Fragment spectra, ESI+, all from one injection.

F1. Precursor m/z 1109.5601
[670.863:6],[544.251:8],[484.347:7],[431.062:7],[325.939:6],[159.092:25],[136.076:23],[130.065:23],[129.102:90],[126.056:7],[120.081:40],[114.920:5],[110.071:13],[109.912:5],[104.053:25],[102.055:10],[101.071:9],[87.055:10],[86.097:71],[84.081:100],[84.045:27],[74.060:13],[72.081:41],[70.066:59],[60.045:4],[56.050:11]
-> Fragments with one fitting formula: 159.092 C10H11N2+, 136.076 C8H10NO+, 130.065 C9H8N+, 129.102 C6H13N2O+, 126.056 C6H8NO2+, 120.081 C8H10N+, 110.071 C5H8N3+, 102.055 C4H8NO2+, 101.071 C4H9N2O+, 87.055 C3H7N2O+, 86.097 C5H12N+, 84.081 C5H10N+, 84.045 C4H6NO+, 74.060 C3H8NO+, 72.081 C4H10N+, 70.066 C4H8N+, 56.050 C3H6N+. Often a marker: 159.092 (tryptophan immonium), 136.076 (tyrosine immonium), 130.065 (indole methylene); isomers are possible. It comes off at 4.0 min.

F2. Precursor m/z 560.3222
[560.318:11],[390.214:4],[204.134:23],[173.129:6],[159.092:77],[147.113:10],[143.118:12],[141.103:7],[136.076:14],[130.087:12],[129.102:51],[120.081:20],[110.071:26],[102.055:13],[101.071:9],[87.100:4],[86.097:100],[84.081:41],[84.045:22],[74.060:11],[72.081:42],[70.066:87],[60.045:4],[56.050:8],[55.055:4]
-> Fragments with one fitting formula: 159.092 C10H11N2+, 147.113 C6H15N2O2+, 143.118 C7H15N2O+, 141.103 C7H13N2O+, 130.087 C6H12NO2+, 129.102 C6H13N2O+, 120.081 C8H10N+, 110.071 C5H8N3+, 102.055 C4H8NO2+, 101.071 C4H9N2O+, 86.097 C5H12N+, 84.081 C5H10N+, 84.045 C4H6NO+, 74.060 C3H8NO+, 72.081 C4H10N+, 70.066 C4H8N+, 56.050 C3H6N+. Often a marker: 159.092 (tryptophan immonium), 120.081 (phenylalanine immonium), 110.071 (histidine immonium); isomers are possible. It comes off at 3.2 min.

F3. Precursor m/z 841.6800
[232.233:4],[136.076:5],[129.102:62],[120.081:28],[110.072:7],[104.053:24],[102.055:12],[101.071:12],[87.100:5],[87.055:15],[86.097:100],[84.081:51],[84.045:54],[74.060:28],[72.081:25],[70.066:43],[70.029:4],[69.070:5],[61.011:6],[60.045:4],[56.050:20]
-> Fragments with one fitting formula: 120.081 C8H10N+, 110.072 C5H8N3+, 102.055 C4H8NO2+, 101.071 C4H9N2O+, 87.055 C3H7N2O+, 86.097 C5H12N+, 84.081 C5H10N+, 84.045 C4H6NO+, 74.060 C3H8NO+, 72.081 C4H10N+, 70.066 C4H8N+, 56.050 C3H6N+. Often a marker: 120.081 (phenylalanine immonium), 86.097 (leucine or isoleucine immonium), 84.081 (lysine or pipecolate immonium); isomers are possible. It comes off at 12.0 min.

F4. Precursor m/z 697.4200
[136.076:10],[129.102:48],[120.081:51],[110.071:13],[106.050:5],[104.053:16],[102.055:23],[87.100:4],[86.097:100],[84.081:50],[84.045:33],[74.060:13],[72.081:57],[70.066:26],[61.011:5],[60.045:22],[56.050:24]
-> Fragments with one fitting formula: 136.076 C8H10NO+, 129.102 C6H13N2O+, 120.081 C8H10N+, 110.071 C5H8N3+, 106.050 C3H8NO3+, 102.055 C4H8NO2+, 86.097 C5H12N+, 84.081 C5H10N+, 84.045 C4H6NO+, 74.060 C3H8NO+, 72.081 C4H10N+, 70.066 C4H8N+, 60.045 C2H6NO+, 56.050 C3H6N+. Often a marker: 120.081 (phenylalanine immonium), 86.097 (leucine or isoleucine immonium), 84.081 (lysine or pipecolate immonium); isomers are possible. It comes off at 4.3 min.

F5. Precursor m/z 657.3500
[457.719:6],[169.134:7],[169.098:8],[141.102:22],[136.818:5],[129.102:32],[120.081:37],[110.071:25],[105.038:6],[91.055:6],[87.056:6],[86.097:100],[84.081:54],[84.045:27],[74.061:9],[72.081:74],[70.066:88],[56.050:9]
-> Fragments with one fitting formula: 169.134 C9H17N2O+, 129.102 C6H13N2O+, 120.081 C8H10N+, 110.071 C5H8N3+, 91.055 C7H7+, 87.056 C3H7N2O+, 86.097 C5H12N+, 84.081 C5H10N+, 84.045 C4H6NO+, 74.061 C3H8NO+, 72.081 C4H10N+, 70.066 C4H8N+, 56.050 C3H6N+. Often a marker: 120.081 (phenylalanine immonium), 110.071 (histidine immonium), 86.097 (leucine or isoleucine immonium); isomers are possible. It comes off at 4.4 min.

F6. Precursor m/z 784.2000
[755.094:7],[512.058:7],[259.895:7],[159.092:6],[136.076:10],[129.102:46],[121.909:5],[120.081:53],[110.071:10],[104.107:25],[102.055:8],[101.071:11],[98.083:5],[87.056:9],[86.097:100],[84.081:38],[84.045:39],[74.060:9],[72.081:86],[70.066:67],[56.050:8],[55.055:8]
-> Fragments with one fitting formula: 159.092 C10H11N2+, 136.076 C8H10NO+, 120.081 C8H10N+, 110.071 C5H8N3+, 104.107 C5H14NO+, 102.055 C4H8NO2+, 101.071 C4H9N2O+, 87.056 C3H7N2O+, 86.097 C5H12N+, 84.081 C5H10N+, 84.045 C4H6NO+, 74.060 C3H8NO+, 72.081 C4H10N+, 70.066 C4H8N+, 56.050 C3H6N+, 55.055 C4H7+. Often a marker: 120.081 (phenylalanine immonium), 104.107 (choline), 86.097 (leucine or isoleucine immonium); isomers are possible. It comes off at 5.8 min.

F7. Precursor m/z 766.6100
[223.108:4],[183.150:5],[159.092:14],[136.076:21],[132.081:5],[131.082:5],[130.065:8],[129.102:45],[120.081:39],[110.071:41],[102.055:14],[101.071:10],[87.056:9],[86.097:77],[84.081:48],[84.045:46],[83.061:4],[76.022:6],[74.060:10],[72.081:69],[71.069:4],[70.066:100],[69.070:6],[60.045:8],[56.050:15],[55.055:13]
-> Fragments with one fitting formula: 159.092 C10H11N2+, 136.076 C8H10NO+, 130.065 C9H8N+, 129.102 C6H13N2O+, 120.081 C8H10N+, 110.071 C5H8N3+, 102.055 C4H8NO2+, 101.071 C4H9N2O+, 87.056 C3H7N2O+, 86.097 C5H12N+, 84.081 C5H10N+, 84.045 C4H6NO+, 74.060 C3H8NO+, 72.081 C4H10N+, 70.066 C4H8N+, 69.070 C5H9+, 60.045 C2H6NO+, 56.050 C3H6N+, 55.055 C4H7+. Often a marker: 136.076 (tyrosine immonium), 120.081 (phenylalanine immonium), 110.071 (histidine immonium); isomers are possible. It comes off at 4.5 min.

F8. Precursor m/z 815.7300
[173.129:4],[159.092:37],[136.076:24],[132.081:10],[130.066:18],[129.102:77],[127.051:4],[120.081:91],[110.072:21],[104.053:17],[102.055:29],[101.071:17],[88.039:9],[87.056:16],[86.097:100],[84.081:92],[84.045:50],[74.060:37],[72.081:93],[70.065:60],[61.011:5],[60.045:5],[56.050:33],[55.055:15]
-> Fragments with one fitting formula: 159.092 C10H11N2+, 136.076 C8H10NO+, 132.081 C9H10N+, 130.066 C9H8N+, 129.102 C6H13N2O+, 120.081 C8H10N+, 110.072 C5H8N3+, 102.055 C4H8NO2+, 101.071 C4H9N2O+, 88.039 C3H6NO2+, 87.056 C3H7N2O+, 86.097 C5H12N+, 84.081 C5H10N+, 84.045 C4H6NO+, 74.060 C3H8NO+, 72.081 C4H10N+, 70.065 C4H8N+, 56.050 C3H6N+, 55.055 C4H7+. Often a marker: 159.092 (tryptophan immonium), 136.076 (tyrosine immonium), 130.066 (indole methylene); isomers are possible. It comes off at 4.0 min.

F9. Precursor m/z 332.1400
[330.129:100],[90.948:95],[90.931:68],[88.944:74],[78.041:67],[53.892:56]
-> Probably not a sample metabolite as such: iron adduct ion, FeC14H27N3ONa+. This scan alone may not settle the call. Estimated probability 0.71. It comes off at 7.6 min.

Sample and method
Organism or sample type: Mus musculus
Instrument: Q Exactive
Preparation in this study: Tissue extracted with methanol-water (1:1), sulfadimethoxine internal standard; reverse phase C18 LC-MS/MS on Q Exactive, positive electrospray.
Material: duodenum
Method: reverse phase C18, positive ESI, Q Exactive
Extract: methanol-water (1:1)
Dataset: ABX 3D Mouse Plates 1-16
Tags: 3DMouse
